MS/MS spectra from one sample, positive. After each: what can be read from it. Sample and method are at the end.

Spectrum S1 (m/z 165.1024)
- 72.0447  100 = C3H6NO+ (loss of C6H7N)
- 72.9347  6
- 77.0378  11 = C6H5+ (loss of C3H8N2O)
- 90.9479  8
- 92.0513  10
- 105.0443  27 = C6H5N2+ (loss of C3H8O)
- 123.0437  13
- 144.9657  6
- 150.0236  20
- 165.1022  19 = precursor
What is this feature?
[M+H]+ of C9H12N2O; best candidate, uncertain: Fenuron, CN(C)C(=O)Nc1ccccc1. The call may need more than this one scan. Confidence 0.53. Retention 0.6 min.
Candidates for C9H12N2O [M+H]+, with the chance of each: Fenuron, CN(C)C(=O)Nc1ccccc1 53%; something else 47%

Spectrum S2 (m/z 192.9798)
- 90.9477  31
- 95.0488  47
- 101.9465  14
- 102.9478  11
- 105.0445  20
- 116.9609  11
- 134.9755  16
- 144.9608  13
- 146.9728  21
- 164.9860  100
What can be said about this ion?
Reads as inorganic or metal-containing ion. Confidence 0.65. Retention 0.7 min.

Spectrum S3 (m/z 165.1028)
- 72.0451  100 = C3H6NO+ (loss of C6H7N)
- 77.0375  14
- 90.9491  19
- 96.0026  7
- 105.0464  10
- 108.0381  7
- 123.0136  9
- 123.0434  16
- 150.0265  16
- 165.0998  29
Which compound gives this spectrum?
[M+H]+ of C9H12N2O; a weak lead is Fenuron, CN(C)C(=O)Nc1ccccc1 or something close to it. Likely class: Benzene and substituted derivatives. Confidence 0.58. Retention 1.3 min.
Candidates for C9H12N2O [M+H]+, with the chance of each: Fenuron, CN(C)C(=O)Nc1ccccc1 45%; something else 55%

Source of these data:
Instrument: maXis
Method: LC-MS/MS, qTOF maXis II HD
Material: pesticide standard mix 3
Run type: standard
Data set: Pesticide standards on the qTOF Maxis II HD in positive and negative ionisation mode. Collected for the EU project 3D-Plant2Cells
Tags: Standards, Pesticides
